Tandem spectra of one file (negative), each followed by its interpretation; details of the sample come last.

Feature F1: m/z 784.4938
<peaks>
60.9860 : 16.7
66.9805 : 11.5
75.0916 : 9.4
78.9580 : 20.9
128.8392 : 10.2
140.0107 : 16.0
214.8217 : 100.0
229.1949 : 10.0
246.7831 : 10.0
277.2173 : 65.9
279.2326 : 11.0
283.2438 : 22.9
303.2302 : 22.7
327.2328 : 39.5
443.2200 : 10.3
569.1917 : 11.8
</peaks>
Composition C45H71NO8P-; not identified further. Elutes at 8.5 min.

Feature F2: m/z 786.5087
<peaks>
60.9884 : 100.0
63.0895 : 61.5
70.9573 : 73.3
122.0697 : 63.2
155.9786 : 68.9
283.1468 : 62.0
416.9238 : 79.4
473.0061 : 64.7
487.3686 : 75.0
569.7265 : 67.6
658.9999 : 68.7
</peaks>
Tentative composition C45H73NO8P-. Another ion of the same compound would help confirm this. Much of the strong signal is not assigned to this ion. Elutes at 7.7 min.

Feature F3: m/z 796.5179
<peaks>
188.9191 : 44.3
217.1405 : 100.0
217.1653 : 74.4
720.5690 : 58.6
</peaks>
Tentative composition C44H76O10P-. The selected precursor is its M+1 isotope peak. Elutes at 8.2 min.

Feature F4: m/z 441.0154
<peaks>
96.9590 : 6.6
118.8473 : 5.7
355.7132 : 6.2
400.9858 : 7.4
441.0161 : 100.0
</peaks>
Reads as inorganic or metal-containing ion. Confidence 0.65. Elutes at 8.0 min.

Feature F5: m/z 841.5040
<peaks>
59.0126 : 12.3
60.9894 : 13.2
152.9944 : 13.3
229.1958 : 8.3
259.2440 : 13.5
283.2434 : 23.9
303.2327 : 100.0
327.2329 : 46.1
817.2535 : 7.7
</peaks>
Composition C48H74O10P-; not identified further. Elutes at 7.4 min.

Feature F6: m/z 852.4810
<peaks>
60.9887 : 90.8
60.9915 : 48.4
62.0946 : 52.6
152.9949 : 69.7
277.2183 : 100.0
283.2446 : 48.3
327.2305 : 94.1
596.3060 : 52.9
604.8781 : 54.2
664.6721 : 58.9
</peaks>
Composition C46H72NNaO10P-; not identified further. Another ion of the same compound would help confirm this. Elutes at 8.3 min.

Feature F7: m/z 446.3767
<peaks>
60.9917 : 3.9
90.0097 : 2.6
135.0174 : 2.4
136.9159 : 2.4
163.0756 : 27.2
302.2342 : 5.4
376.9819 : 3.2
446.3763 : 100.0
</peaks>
Ranked ion formulas (unconfirmed): C27H48N3O2-, score 0.10. Elutes at 8.1 min.

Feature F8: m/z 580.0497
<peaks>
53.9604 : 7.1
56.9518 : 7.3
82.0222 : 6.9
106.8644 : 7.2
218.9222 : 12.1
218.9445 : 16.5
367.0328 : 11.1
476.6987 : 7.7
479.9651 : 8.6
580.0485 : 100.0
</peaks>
Reads as inorganic or metal-containing ion. Confidence 0.65. Elutes at 5.7 min.

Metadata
Organism: Mus musculus
Mass spectrometer: Thermo Q Exactive HF-X Orbitrap
Preparation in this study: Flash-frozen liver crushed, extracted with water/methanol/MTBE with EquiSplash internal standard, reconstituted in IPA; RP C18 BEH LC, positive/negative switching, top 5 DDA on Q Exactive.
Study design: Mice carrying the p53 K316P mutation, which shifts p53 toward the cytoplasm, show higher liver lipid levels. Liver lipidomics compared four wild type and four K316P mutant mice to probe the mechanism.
Extract: water/methanol/MTBE liquid-liquid partition
Method: reversed phase C18 lipidomics, positive/negative switching
Strain: C57BL/6J
Genotype: wild type
Material: liver
Study: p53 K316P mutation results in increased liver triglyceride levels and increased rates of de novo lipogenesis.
